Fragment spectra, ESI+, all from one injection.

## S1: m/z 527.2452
Strong (over 25%): m/z 483.2556 [C23H40NaO9+ (loss of CO2)], 509.2348 [C24H38NaO10+ (loss of H2O)], 527.2452 [C24H40NaO11+ precursor]
Weak (up to 25%): m/z 134.0964, 227.0524, 261.1817 [C15H26NaO2+], 271.0411, 279.1928 [C15H28NaO3+], 321.2017, 423.2341, 441.2450 [C21H38NaO8+ (loss of C3H2O3)], 465.2445 [C23H38NaO8+ (loss of CH2O3)]
Call: Likely formula C24H40O11 ([M+Na]+, ion C24H40NaO11+). (p = 0.73). Retention 5.5 min.

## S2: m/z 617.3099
Strong (over 25%): m/z 60.0815 [C3H10N+], 617.3120 [C38H41N4O4+ precursor]
Weak (up to 25%): m/z 58.0658 [C3H8N+], 59.0736, 91.0545 [C7H7+], 119.0728, 120.0808 [C8H10N+], 131.0491 [C9H7O+], 136.0757 [C8H10NO+], 145.0521, 146.0598 [C9H8NO+], 148.1122, 159.1042, 207.0803 [C15H11O+], 207.1486 [C12H19N2O+], 224.1067 [C15H14NO+], 236.1069 [C16H14NO+], 246.0908 [C17H12NO+], 248.1061, 249.1147 [C15H13N4+], 250.1217, 263.1177, 276.1012, 307.1442, 308.1875 [C17H26NO4+], 309.1236, 309.1953 [C20H25N2O+], 335.1762, 383.1740 [C25H23N2O2+], 411.1687 [C26H23N2O3+], 426.1814 [C26H24N3O3+], 442.2485, 484.2590, 530.2422, 558.2374 [C35H32N3O4+ (loss of C3H9N)], 589.3160 [C37H41N4O3+ (loss of CO)]
Call: Likely formula C38H41N4O4 ([M]+, ion C38H41N4O4+). (p = 0.72). Retention 5.6 min.
Possible structures for C38H41N4O4 [M]+ (probability): C[N+](C)(C)C(Cc1ccccc1)C(=O)NC1C(O)=NC(Cc2ccccc2)C(O)=NC=Cc2ccc(cc2)OC1c1ccccc1 (in silico) (10%); other (90%)

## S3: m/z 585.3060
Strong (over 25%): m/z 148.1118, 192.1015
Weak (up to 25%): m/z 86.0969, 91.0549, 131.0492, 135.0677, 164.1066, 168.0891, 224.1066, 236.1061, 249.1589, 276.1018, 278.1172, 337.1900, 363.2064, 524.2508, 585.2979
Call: Small ions: 148.1118 C10H14N+, 86.0969 C5H12N+. Retention 5.7 min.

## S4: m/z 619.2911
Strong (over 25%): m/z 148.1118 [C10H14N+], 192.1015 [C11H14NO2+]
Weak (up to 25%): m/z 91.0545, 120.0808 [C8H10N+], 131.0493, 135.0677 [C8H9NO+•], 146.0598, 164.1067, 202.0739, 224.1065, 230.0684, 236.1063, 250.1221, 264.1009, 278.1164, 283.1445, 371.1749, 397.1901, 558.2360, 619.2901 [C37H39N4O5+ precursor]
Call: Likely formula C37H38N4O5 ([M+H]+, ion C37H39N4O5+). Class: Carboxylic acids and derivatives. (p = 0.78). Retention 5.8 min.
Possible structures for C37H38N4O5 [M+H]+ (probability): C[N+](C)([O-])C(Cc1ccccc1)C(=O)NC1C(O)=NC(Cc2ccccc2)C(O)=NC=Cc2ccc(cc2)OC1c1ccccc1 (in silico) (12%); other (88%)

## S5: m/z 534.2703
Strong (over 25%): m/z 120.0808 [C8H10N+], 202.1222 [C13H16NO+], 228.1378 [C15H18NO+], 252.1338 [C12H18N3O3+], 349.1905 [C22H25N2O2+], 375.2055, 387.2007, 534.2704 [C29H36N5O5+ precursor]
Weak (up to 25%): m/z 84.0812 [C5H10N+], 113.0709 [C5H9N2O+], 141.0656 [C6H9N2O2+], 146.0959 [C10H12N+], 158.0921 [C6H12N3O2+], 160.0753 [C10H10NO+], 190.1221 [C12H16NO+], 206.1290 [C11H16N3O+], 207.1125 [C11H15N2O2+], 224.1389 [C11H18N3O2+], 281.1286 [C17H17N2O2+], 283.1434 [C17H19N2O2+], 304.1682, 307.1445 [C19H19N2O2+], 309.1593 [C19H21N2O2+], 327.1323 [C16H17N5O3+•], 328.1642 [C18H22N3O3+], 344.1599 [C18H22N3O4+], 366.2173 [C22H28N3O2+], 369.1921 [C20H25N4O3+], 370.1742, 394.2125 [C23H28N3O3+], 399.2006, 404.1978 [C24H26N3O3+], 474.1999, 491.2279 [C27H31N4O5+ (loss of C2H5N)], 506.2757 [C28H36N5O4+ (loss of CO)], 516.2604 [C29H34N5O4+ (loss of H2O)]
Call: Likely formula C29H35N5O5 ([M+H]+, ion C29H36N5O5+). (p = 0.83). Retention 5.7 min.

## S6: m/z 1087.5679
Strong (over 25%): m/z 85.0288 [C4H5O2+], 97.0287 [C5H5O2+], 109.1014 [C8H13+], 123.1168 [C9H15+], 129.0546 [C6H9O3+], 147.0652 [C6H11O4+], 437.3390, 455.3511 [C30H47O3+]
Weak (up to 25%): m/z 81.0702 [C6H9+], 83.0496 [C5H7O+], 95.0857 [C7H11+], 111.0441 [C6H7O2+], 115.0389 [C5H7O3+], 121.1012 [C9H13+], 127.0393 [C6H7O3+], 135.1166 [C10H15+], 145.0495 [C6H9O4+], 149.1319 [C11H17+], 157.0493 [C7H9O4+], 159.1167 [C12H15+], 161.1325 [C12H17+], 163.1482 [C12H19+], 175.0595 [C7H11O5+], 175.1481 [C13H19+], 187.1480 [C14H19+], 189.1634 [C14H21+], 191.1792 [C14H23+], 203.1795 [C15H23+], 225.0755 [C11H13O5+], 243.0867 [C11H15O6+], 247.1683 [C16H23O2+], 279.1075 [C11H19O8+], 315.2310 [C21H31O2+], 369.2777 [C25H37O2+], 547.3810, 565.3839
Call: Likely formula C54H86O22 ([M+H]+, ion C54H87O22+). (p = 0.83). Retention 5.9 min.

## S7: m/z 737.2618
Strong (over 25%): m/z 431.0786 [C15H20NaO13+], 433.0943 [C15H22NaO13+], 599.1184, 601.1356 [C23H30NaO17+], 737.2639 [C33H46NaO17+ precursor]
Weak (up to 25%): m/z 88.8840, 271.9380, 292.1981, 307.2892, 335.6646, 541.1102, 545.1576, 670.4961
Call: Best ion formula, uncertain: C33H46NaO17+. A better scan would help confirm this. (p = 0.75). Retention 5.7 min.

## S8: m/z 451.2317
Strong (over 25%): m/z 95.0857 [C7H11+], 159.1164 [C12H15+], 189.1632 [C14H21+], 201.1631 [C15H21+], 311.1992, 433.2217 [C24H33O7+ (loss of H2O)], 451.2311 [C24H35O8+ precursor]
Weak (up to 25%): m/z 69.0340 [C4H5O+], 71.0497 [C4H7O+], 81.0338 [C5H5O+], 81.0703 [C6H9+], 85.0288 [C4H5O2+], 97.0289 [C5H5O2+], 107.0856 [C8H11+], 109.1012 [C8H13+], 119.0857 [C9H11+], 121.1011 [C9H13+], 123.1169 [C9H15+], 127.0388 [C6H7O3+], 133.1010 [C10H13+], 145.1007 [C11H13+], 147.1165 [C11H15+], 157.1006 [C12H13+], 161.1320 [C12H17+], 171.1166 [C13H15+], 173.1320 [C13H17+], 187.1476 [C14H19+], 201.0394 [C8H9O6+], 203.1795 [C15H23+], 213.1630 [C16H21+], 215.1789 [C16H23+], 225.1268 [C16H17O+], 227.1784, 245.1896 [C17H25O+], 329.2115 [C21H29O3+], 415.2120 [C24H31O6+ (loss of 2 H2O)]
Call: Best ion formula, uncertain: C24H35O8+. (p = 0.82). Retention 5.5 min.

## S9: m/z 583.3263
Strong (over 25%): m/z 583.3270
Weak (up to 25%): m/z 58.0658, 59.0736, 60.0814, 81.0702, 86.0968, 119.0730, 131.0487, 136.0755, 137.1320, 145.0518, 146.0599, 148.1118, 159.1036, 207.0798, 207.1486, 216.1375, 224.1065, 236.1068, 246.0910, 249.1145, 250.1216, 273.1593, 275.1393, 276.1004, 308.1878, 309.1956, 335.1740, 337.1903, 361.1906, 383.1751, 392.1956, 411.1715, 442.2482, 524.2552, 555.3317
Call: Precursor loses CO to 555.3317, C3H9N to 524.2552. Small ions: 86.0968 C5H12N+, 81.0702 C6H9+, 60.0814 C3H10N+, 58.0658 C3H8N+. Commonly read as 86.0968 (leucine or isoleucine immonium), though other structures fit. Retention 5.5 min.

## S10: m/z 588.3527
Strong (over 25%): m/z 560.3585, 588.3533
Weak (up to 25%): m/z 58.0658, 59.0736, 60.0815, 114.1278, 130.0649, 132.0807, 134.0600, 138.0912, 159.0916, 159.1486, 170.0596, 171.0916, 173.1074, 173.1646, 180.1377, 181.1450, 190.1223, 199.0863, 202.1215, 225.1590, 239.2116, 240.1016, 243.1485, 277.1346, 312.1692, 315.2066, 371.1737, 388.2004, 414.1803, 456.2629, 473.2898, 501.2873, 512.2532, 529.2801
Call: Precursor loses CO to 560.3585, C3H9N to 529.2801. Small ions: 159.0916 C10H11N2+, 130.0649 C9H8N+, 114.1278 C7H16N+, 60.0815 C3H10N+, 58.0658 C3H8N+. Retention 5.6 min.

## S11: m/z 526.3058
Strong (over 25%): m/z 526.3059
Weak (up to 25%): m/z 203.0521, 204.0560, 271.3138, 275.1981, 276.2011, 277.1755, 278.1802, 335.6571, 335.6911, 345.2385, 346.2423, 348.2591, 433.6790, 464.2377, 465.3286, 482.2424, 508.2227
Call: Composition C26H46NaO9+; not identified further. What was isolated is the M+1 isotope of that ion. Retention 5.6 min.

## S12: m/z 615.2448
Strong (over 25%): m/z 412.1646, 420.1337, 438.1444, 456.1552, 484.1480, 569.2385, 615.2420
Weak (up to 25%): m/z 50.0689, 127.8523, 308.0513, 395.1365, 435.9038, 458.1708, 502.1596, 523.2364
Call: Composition C30H40NaO12+; not identified further. A better scan would help confirm this. Retention 5.8 min.

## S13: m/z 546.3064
Strong (over 25%): m/z 86.0968 [C5H12N+], 159.0914 [C10H11N2+], 281.1278 [C17H17N2O2+], 298.1544 [C17H20N3O2+], 388.2231 [C21H30N3O4+]
Weak (up to 25%): m/z 69.0704, 130.0650 [C9H8N+], 132.0808, 134.0601, 170.0597 [C11H8NO+], 186.0784 [C9H8N5+], 187.0863 [C11H11N2O+], 198.1270 [C14H16N+], 202.1222 [C13H16NO+], 204.1127 [C11H14N3O+], 247.1432, 249.1590 [C14H21N2O2+], 255.1484, 270.1593 [C16H20N3O+], 272.1749 [C16H22N3O+], 275.1378, 284.1385, 286.1546, 315.2063 [C19H27N2O2+], 360.2277 [C20H30N3O3+], 397.2226 [C22H29N4O3+], 399.2390, 411.2385 [C23H31N4O3+], 415.2110, 416.1960 [C25H26N3O3+], 417.2479, 433.2216 [C25H29N4O3+], 518.3118 [C30H40N5O3+ (loss of CO)], 528.2953 [C31H38N5O3+ (loss of H2O)], 529.2805 [C31H37N4O4+ (loss of NH3)], 546.3071 [C31H40N5O4+ precursor]
Call: Likely formula C31H39N5O4 ([M+H]+, ion C31H40N5O4+). Class: Carboxylic acids and derivatives. (p = 0.79). Retention 5.4 min.

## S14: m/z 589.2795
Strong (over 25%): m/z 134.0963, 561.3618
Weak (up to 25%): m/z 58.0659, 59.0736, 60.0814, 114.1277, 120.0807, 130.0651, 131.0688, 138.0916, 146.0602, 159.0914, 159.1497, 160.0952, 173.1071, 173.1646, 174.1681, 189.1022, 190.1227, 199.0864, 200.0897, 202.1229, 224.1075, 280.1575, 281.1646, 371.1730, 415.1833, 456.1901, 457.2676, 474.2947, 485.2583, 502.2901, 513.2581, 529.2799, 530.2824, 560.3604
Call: Small ions: 159.0914 C10H11N2+, 134.0963 C9H12N+, 130.0651 C9H8N+, 120.0807 C8H10N+, 114.1277 C7H16N+, 60.0814 C3H10N+, 58.0659 C3H8N+. Retention 5.5 min.

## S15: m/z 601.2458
Strong (over 25%): m/z 463.1047 [C16H24NaO14+], 465.1205 [C16H26NaO14+], 601.2446 [C26H42NaO14+ precursor]
Weak (up to 25%): m/z 56.9024, 108.1093, 159.0073, 168.1966, 216.7928, 238.8527, 289.0522 [C9H14NaO9+], 327.7686, 452.0854
Call: Likely formula C26H42O14 ([M+Na]+, ion C26H42NaO14+). Another ion of the same compound would help confirm this. (p = 0.89). Retention 5.7 min.

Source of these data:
Species: Ceanothus americanus
Instrument: Orbitrap Fusion
Run details: setting: botanical garden, adult live plants; material: stem
Project: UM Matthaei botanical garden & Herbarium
Keywords: Plant peptides
